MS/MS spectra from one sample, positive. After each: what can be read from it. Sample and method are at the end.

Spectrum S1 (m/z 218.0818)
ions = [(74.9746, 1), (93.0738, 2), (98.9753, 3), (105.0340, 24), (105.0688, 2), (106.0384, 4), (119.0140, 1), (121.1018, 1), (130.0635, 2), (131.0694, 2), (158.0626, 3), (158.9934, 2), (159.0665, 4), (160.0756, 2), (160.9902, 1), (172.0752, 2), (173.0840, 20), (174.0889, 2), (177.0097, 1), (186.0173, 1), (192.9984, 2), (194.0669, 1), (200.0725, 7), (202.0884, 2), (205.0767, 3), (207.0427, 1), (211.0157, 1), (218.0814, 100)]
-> C12H12NO3+; most likely C12H11NO3 as [M+H]+. No structure assigned. This scan alone may not settle the call. Confidence 0.81. Elutes at 1.2 min.
Peak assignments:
m/z 105.0340 C7H5O+
m/z 160.0756 C10H10NO+ (loss of C2H2O2)
m/z 172.0752 C11H10NO+ (loss of CH2O2)
m/z 173.0840 C11H11NO+•
m/z 218.0814 C12H12NO3+ (precursor)
Structure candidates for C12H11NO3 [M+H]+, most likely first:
2-(1-methyl-4-oxoquinolin-2-yl)acetic acid, Cn1c(CC(=O)O)cc(=O)c2ccccc21 (31%)
2-(1-methyl-2-oxoquinolin-4-yl)acetic acid, Cn1c(=O)cc(CC(=O)O)c2ccccc21 (4%)
not listed (65%)

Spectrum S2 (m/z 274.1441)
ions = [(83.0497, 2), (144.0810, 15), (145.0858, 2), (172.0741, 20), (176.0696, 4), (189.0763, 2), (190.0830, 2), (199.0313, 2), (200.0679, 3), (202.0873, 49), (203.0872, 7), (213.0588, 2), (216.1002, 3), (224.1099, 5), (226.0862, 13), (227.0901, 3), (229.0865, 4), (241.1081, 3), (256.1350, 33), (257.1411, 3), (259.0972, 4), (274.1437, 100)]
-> Ion formula C16H20NO3+; adduct and structure open. This scan alone may not settle the call. Confidence 0.97. Elutes at 1.2 min.
Peak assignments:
m/z 83.0497 C5H7O+
m/z 144.0810 C10H10N+
m/z 202.0873 C12H12NO2+ (loss of C4H8O)
m/z 226.0862 C14H12NO2+ (loss of C2H8O)
m/z 229.0865 C14H13O3+ (loss of C2H7N)
m/z 274.1437 C16H20NO3+ (precursor)

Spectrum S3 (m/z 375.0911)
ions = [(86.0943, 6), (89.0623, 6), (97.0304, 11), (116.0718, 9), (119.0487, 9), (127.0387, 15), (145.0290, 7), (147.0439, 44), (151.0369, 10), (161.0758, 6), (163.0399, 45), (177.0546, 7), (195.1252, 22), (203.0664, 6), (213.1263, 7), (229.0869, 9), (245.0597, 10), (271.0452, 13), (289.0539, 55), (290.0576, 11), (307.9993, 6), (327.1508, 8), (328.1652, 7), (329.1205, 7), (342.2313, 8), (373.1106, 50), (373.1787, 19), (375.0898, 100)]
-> Ion formula C13H20NaO11+; adduct and structure open. This scan alone may not settle the call. Elutes at 1.2 min.

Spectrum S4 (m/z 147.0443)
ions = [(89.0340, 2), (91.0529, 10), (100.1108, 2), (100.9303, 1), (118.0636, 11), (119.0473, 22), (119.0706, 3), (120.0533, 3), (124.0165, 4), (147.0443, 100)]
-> Ion formula C9H7O2+; adduct and structure open. This scan alone may not settle the call. Elutes at 1.2 min.

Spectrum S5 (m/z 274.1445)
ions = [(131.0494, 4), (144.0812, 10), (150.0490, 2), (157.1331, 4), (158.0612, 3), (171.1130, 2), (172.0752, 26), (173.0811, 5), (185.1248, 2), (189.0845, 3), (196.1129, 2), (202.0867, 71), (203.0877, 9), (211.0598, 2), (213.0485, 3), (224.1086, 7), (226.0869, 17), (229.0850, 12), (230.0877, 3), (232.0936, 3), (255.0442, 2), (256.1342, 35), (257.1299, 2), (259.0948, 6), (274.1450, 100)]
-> C16H20NO3+; most likely C16H19NO3 as [M+H]+. No structure assigned. Class: Quinolines and derivatives. Confidence 0.88. Elutes at 1.1 min.
Peak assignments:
m/z 131.0494 C9H7O+
m/z 144.0812 C10H10N+
m/z 172.0752 C11H10NO+
m/z 202.0867 C12H12NO2+ (loss of C4H8O)
m/z 226.0869 C14H12NO2+ (loss of C2H8O)
m/z 256.1342 C16H18NO2+ (loss of H2O)
m/z 274.1450 C16H20NO3+ (precursor)
Structure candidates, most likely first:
COc1c(CC2OC2(C)C)c(=O)n(C)c2ccccc12 as [M+H]+ (14%)
Edulinine, COc1c(CC(O)C(C)(C)O)c(=O)n(C)c2ccccc12 as [M+H-H2O]+ (11%)
Orijanone, COc1c(CC(=O)C(C)C)c(=O)n(C)c2ccccc12 as [M+H]+ (11%)
COc1c2c(nc3c(C)cccc13)OC(C(C)(C)O)C2 as [M+H]+ (in silico) (6%)
not listed (58%)

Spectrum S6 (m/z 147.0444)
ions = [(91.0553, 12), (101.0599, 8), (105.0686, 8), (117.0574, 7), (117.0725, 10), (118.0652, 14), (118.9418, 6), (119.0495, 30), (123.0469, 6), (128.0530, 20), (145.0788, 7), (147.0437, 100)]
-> Ion formula C9H7O2+; adduct and structure open. Elutes at 1.1 min.

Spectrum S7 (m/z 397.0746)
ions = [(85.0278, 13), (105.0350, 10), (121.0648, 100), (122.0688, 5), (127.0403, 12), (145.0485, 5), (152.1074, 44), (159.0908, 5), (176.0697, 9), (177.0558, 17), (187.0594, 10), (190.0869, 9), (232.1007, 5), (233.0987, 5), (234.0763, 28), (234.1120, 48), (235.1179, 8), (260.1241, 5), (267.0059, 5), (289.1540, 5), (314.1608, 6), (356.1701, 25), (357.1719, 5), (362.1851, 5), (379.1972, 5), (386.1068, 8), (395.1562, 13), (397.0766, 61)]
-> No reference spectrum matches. No confident formula. Low-mass fragments fit 152.1074 C9H14NO+, 121.0648 C8H9O+. Elutes at 1.2 min.

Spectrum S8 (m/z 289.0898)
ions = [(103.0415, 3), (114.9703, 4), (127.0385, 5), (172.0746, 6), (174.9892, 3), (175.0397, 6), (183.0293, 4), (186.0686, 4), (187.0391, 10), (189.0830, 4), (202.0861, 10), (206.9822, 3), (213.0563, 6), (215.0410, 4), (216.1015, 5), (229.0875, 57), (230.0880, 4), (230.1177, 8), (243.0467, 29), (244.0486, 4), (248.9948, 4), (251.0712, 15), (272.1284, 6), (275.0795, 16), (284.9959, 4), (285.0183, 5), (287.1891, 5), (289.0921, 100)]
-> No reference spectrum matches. No confident formula. Losses from the precursor: C2H6O to 243.0467. Elutes at 1.1 min.

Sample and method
Organism: Citrus sinensis
Instrument: maXis 4G
Preparation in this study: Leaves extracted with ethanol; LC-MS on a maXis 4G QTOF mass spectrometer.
Extract: ethanol
Method: maXis 4G LC-MS
Material: leaf
Dataset: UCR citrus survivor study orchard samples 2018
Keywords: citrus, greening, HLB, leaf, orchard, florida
